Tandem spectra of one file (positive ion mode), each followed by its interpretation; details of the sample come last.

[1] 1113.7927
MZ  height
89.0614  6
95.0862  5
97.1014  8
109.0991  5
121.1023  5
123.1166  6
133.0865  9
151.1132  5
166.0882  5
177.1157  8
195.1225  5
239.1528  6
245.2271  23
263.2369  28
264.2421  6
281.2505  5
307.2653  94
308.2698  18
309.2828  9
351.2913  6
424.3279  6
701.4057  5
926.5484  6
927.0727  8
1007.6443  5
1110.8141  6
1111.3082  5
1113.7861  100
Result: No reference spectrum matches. Formula: undetermined. Low-mass fragments fit 133.0865 C6H13O3+, 123.1166 C9H15+, 121.1023 C9H13+, 97.1014 C7H13+, 95.0862 C7H11+. tR 12.9 min.

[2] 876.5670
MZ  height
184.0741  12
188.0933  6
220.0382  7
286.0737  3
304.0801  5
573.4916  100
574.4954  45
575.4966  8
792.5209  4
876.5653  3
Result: Ion formula probably C45H83NO13P+. Another ion of the same compound would help confirm this. tR 10.2 min.
Peak formulas, by exact mass: 184.0741 = C5H15NO4P+; 220.0382 = C7H11NO5P+; 304.0801 = C8H19NO9P+; 573.4916 = C37H65O4+; 792.5209 = C44H75NO9P+ (CH8O4 lost); 876.5653 = C45H83NO13P+ precursor

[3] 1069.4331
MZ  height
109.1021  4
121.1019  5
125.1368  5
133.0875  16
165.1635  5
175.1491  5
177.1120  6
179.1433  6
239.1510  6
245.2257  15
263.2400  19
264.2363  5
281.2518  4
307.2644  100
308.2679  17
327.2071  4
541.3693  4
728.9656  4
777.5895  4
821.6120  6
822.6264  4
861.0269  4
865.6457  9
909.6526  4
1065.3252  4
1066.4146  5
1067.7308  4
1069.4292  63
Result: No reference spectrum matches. Formula: undetermined. Low-mass fragments fit 165.1635 C12H21+, 121.1019 C9H13+. tR 12.7 min.

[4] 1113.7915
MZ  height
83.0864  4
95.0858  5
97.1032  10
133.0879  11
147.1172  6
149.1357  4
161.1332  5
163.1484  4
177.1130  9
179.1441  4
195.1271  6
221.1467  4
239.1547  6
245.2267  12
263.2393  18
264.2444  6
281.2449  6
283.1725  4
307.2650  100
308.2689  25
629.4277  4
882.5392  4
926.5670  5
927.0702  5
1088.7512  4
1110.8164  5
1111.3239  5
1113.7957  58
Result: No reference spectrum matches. Formula: undetermined. Low-mass fragments fit 147.1172 C11H15+, 95.0858 C7H11+. tR 12.5 min.

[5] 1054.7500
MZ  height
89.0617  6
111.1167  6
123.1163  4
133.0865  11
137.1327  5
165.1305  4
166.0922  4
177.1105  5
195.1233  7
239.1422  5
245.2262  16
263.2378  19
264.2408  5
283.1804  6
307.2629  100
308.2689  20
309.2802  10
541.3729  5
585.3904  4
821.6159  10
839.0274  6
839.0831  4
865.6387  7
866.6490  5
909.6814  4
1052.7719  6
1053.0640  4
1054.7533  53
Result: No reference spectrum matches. Formula: undetermined. Low-mass fragments fit 137.1327 C10H17+, 133.0865 C6H13O3+, 111.1167 C8H15+. tR 13.0 min.

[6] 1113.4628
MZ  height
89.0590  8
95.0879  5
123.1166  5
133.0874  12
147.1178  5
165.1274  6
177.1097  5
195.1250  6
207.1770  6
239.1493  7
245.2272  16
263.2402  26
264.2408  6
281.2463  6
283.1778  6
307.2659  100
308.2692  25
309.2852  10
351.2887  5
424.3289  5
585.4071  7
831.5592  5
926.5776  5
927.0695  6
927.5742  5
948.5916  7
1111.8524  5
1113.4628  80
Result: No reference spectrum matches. Formula: undetermined. Low-mass fragments fit 123.1166 C9H15+, 89.0590 C4H9O2+. tR 11.7 min.

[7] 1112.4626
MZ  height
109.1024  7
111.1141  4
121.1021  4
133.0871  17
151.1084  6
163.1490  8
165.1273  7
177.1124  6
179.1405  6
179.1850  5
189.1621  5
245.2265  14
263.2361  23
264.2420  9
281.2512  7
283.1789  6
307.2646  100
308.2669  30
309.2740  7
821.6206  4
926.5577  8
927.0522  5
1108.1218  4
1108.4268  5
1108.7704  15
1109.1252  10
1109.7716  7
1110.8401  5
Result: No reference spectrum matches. Formula: undetermined. Low-mass fragments fit 163.1490 C12H19+, 133.0871 C6H13O3+, 109.1024 C8H13+. Commonly read as 133.0871 (polyethylene glycol unit), though other structures fit. tR 13.0 min.

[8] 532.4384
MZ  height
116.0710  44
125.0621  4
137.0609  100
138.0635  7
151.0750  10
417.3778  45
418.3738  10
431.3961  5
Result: Ion formula probably C33H58NO4+. tR 9.6 min.
Peak formulas, by exact mass: 116.0710 = C5H10NO2+; 137.0609 = C8H9O2+; 151.0750 = C9H11O2+

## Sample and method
Source given for the study: food metagenome
Instrument: maXis
Method: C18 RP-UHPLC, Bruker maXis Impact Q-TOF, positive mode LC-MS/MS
Extract: ethanol
Material: food and beverage
Project: Global Foodomics dataset 3500
